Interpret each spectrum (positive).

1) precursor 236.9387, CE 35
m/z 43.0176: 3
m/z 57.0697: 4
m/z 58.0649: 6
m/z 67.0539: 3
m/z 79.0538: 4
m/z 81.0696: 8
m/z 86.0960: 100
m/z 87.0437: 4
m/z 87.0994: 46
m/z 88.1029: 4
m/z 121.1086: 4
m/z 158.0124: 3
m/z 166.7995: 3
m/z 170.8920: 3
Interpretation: Likely inorganic or metal-containing ion. A better scan would help confirm this. Retention 14.9 min.

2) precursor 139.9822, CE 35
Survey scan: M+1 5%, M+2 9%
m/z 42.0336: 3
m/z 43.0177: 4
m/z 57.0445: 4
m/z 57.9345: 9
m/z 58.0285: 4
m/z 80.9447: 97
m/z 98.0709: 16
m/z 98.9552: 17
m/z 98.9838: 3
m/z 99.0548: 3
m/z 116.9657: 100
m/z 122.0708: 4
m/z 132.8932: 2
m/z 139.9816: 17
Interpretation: Likely inorganic or metal-containing ion. Retention 14.9 min.

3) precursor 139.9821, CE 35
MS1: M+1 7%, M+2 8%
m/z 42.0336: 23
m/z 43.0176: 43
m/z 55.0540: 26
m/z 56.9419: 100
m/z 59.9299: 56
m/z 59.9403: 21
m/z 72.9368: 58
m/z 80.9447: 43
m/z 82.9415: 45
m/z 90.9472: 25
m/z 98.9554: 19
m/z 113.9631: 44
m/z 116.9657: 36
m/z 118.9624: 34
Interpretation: Likely inorganic or metal-containing ion. Retention 14.9 min.

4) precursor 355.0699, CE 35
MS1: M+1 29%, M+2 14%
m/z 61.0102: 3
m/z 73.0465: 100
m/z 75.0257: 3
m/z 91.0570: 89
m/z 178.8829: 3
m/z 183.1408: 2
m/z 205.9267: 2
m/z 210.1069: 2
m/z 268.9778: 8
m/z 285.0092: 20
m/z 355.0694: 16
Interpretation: Likely siloxane background ion. Retention 14.9 min.

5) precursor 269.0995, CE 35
m/z 59.0309: 79
m/z 61.0102: 37 = C2H5S+
m/z 69.0696: 17 = C5H9+
m/z 73.0465: 79
m/z 75.0257: 100 = C3H7S+
m/z 76.0254: 17
m/z 77.0414: 82 = C3H9S+
m/z 91.0570: 67
m/z 93.0363: 66 = C3H9OS+
m/z 97.1009: 22
m/z 105.0725: 23
m/z 213.0362: 19 = C13H9OS+
m/z 241.0677: 22 = C15H13OS+
m/z 269.0990: 37 = C17H17OS+ (precursor)
Interpretation: [M+H]+ of C17H16OS, probably 2,4-Diethyl-thioxanthen-9-one, CCc1cc(CC)c2sc3ccccc3c(=O)c2c1. Class: Benzothiophenes. A better scan would help confirm this. The spectrum may be mixed. Retention 14.9 min.
Possible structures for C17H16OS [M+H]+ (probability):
0.72 2,4-Diethyl-thioxanthen-9-one, CCc1cc(CC)c2sc3ccccc3c(=O)c2c1
0.28 none of these

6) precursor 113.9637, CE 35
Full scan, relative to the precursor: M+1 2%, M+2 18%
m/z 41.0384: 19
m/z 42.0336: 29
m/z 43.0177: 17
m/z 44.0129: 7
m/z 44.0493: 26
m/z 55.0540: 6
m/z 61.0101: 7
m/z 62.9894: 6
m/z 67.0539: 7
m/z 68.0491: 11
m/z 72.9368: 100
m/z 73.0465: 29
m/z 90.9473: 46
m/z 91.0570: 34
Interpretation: No formula scored well. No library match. Retention 14.9 min.

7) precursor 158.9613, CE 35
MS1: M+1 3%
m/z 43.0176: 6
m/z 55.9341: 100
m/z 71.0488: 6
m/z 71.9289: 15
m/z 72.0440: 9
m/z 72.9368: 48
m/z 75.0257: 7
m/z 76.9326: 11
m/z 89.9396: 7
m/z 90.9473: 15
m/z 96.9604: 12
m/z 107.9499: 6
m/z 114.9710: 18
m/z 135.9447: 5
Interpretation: Likely inorganic or metal-containing ion. Retention 15.0 min.

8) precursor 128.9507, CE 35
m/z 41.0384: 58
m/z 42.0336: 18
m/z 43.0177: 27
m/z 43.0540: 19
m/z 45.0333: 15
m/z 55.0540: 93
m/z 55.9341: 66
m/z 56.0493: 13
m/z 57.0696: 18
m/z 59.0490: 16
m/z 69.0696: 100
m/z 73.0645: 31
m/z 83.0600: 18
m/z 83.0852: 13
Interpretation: Best ion formula, uncertain: C2H3Cl2O2+. This spectrum alone may not be enough to confirm it. Some main peaks are unassigned, so the spectrum may be mixed. The spectrum may be mixed. Retention 15.0 min.

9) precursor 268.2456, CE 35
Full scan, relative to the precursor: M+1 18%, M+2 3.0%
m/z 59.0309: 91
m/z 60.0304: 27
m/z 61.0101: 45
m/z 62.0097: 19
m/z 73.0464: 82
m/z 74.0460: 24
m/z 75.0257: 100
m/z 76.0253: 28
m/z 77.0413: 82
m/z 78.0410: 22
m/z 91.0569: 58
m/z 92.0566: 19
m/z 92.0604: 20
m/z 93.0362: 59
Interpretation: No formula scored well. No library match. Retention 15.0 min.

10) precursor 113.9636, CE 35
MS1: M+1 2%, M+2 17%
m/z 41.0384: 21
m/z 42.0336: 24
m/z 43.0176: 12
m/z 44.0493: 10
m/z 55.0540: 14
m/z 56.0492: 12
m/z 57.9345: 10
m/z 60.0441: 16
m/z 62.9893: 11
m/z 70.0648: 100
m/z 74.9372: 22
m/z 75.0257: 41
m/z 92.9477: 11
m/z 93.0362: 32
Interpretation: No formula scored well. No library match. Retention 15.0 min.

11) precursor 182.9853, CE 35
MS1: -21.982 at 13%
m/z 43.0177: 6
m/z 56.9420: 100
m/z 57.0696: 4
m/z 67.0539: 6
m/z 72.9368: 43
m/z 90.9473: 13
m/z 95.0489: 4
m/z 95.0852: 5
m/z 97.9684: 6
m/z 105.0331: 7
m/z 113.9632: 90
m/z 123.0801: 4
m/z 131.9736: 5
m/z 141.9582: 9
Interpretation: Likely inorganic or metal-containing ion. A better scan would help confirm this. Retention 15.0 min.

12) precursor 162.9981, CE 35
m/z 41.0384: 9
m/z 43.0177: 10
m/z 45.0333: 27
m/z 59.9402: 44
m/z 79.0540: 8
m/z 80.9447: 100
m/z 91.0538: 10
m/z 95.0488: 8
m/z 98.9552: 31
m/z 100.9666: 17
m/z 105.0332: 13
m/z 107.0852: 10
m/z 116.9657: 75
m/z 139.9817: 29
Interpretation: Likely inorganic or metal-containing ion. The spectrum may be mixed. Retention 15.0 min.

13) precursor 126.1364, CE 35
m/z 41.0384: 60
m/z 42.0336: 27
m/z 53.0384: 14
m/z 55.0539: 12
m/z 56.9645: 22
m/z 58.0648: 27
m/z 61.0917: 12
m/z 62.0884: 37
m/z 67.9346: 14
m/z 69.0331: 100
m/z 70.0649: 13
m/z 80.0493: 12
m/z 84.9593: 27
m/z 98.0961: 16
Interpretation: No formula scored well. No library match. The spectrum may be mixed. Retention 15.0 min.

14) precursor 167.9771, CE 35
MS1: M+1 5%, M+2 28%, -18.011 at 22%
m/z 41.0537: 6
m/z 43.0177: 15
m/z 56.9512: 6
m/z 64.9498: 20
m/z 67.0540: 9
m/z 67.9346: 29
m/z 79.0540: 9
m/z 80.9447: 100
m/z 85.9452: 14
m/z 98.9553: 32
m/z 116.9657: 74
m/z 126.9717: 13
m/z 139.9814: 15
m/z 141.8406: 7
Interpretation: Likely inorganic or metal-containing ion. Retention 15.0 min.

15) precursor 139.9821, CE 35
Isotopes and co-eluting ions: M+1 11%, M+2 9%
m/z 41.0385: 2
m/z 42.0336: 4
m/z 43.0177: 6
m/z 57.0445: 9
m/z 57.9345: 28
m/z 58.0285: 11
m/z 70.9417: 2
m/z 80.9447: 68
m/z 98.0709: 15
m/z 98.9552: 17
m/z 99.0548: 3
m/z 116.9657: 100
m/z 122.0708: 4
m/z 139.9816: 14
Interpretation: Likely inorganic or metal-containing ion. Retention 15.0 min.

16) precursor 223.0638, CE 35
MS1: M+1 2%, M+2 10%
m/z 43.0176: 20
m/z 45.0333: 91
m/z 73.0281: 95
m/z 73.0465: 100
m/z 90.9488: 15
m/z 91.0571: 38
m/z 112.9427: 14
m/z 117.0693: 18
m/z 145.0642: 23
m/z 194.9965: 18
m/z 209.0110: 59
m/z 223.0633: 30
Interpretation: Likely metal adduct ion. A better scan would help confirm this. Retention 15.0 min.

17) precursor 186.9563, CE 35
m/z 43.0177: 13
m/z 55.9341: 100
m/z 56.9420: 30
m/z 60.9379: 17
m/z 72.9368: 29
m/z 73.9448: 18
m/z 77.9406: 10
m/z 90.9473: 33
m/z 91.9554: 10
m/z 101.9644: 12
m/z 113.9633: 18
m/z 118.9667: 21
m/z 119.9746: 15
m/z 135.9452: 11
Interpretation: Likely inorganic or metal-containing ion. Retention 15.0 min.

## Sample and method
Organism or sample type: Homo sapiens
Acquired on: Thermo Orbitrap Fusion Lumos Tribrid
Study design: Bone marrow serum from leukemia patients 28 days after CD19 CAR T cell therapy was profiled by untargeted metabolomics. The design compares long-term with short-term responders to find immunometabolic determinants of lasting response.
Time: day 28 after CAR T infusion
Clinical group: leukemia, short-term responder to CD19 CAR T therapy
Treatment: CD19 CAR T cell therapy
Material: bone marrow serum
Method: reversed-phase positive
Project: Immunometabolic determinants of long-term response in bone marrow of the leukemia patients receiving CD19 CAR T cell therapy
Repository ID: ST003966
